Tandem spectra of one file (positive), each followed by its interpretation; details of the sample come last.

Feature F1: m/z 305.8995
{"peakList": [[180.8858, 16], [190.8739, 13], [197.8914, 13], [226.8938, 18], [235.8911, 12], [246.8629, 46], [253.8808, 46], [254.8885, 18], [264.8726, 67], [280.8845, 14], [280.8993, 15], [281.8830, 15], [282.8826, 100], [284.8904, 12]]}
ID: Reads as inorganic or metal-containing ion. RT 15.0 min.

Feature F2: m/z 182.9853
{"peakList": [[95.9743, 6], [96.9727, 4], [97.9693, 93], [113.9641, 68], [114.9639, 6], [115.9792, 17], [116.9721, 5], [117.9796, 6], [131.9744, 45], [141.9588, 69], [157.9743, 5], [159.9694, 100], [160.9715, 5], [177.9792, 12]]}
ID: Reads as inorganic or metal-containing ion. RT 15.0 min.

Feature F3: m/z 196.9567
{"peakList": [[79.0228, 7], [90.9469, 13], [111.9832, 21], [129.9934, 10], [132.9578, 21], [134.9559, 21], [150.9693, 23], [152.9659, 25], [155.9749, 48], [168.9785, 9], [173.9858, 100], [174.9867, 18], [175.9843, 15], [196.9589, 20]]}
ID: Reads as inorganic or metal-containing ion. RT 15.0 min.

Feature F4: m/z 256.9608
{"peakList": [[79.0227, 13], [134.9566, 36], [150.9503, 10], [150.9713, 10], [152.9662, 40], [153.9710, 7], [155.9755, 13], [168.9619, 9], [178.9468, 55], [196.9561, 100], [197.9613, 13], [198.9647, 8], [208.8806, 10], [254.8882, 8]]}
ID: Reads as inorganic or metal-containing ion. RT 15.0 min.

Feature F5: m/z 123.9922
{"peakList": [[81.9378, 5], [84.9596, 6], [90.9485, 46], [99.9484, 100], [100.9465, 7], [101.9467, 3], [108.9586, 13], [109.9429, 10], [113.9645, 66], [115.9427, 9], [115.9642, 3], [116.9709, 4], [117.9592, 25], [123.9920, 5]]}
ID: Reads as inorganic or metal-containing ion. RT 15.0 min.

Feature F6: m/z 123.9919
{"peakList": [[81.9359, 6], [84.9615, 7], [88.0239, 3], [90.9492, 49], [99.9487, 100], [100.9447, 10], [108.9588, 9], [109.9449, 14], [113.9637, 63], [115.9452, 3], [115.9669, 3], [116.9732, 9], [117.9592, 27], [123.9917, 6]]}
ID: Reads as inorganic or metal-containing ion. RT 15.0 min.

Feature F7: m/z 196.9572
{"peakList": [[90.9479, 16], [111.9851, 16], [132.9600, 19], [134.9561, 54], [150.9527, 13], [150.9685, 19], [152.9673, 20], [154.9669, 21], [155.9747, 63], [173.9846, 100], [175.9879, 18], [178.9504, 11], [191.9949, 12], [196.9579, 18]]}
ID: Reads as inorganic or metal-containing ion. RT 15.0 min.

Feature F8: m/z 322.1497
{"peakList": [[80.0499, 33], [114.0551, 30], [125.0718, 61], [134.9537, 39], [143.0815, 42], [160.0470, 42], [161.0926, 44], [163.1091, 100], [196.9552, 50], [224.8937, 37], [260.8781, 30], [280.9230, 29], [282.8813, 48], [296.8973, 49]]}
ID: Low-mass fragments fit 143.0815 C6H11N2O2+, 125.0718 C6H9N2O+, 114.0551 C5H8NO2+, 80.0499 C5H6N+. Formula: undetermined. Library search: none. RT 15.0 min.

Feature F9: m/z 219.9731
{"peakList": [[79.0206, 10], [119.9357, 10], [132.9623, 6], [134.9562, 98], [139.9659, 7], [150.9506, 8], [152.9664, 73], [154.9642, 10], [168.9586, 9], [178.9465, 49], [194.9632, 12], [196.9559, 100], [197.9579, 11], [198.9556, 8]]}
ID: Reads as iron adduct ion (FeC5H10NO3S+). RT 15.0 min.

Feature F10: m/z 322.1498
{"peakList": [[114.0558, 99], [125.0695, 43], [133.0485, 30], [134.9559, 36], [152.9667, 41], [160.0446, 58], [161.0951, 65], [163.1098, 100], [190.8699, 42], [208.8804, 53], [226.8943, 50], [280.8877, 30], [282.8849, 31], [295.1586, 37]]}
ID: Low-mass fragments fit 114.0558 C5H8NO2+. Formula: undetermined. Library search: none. RT 15.0 min.

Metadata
Organism: Mus musculus
Acquired on: maXis
Health: autism spectrum disorder model
Study: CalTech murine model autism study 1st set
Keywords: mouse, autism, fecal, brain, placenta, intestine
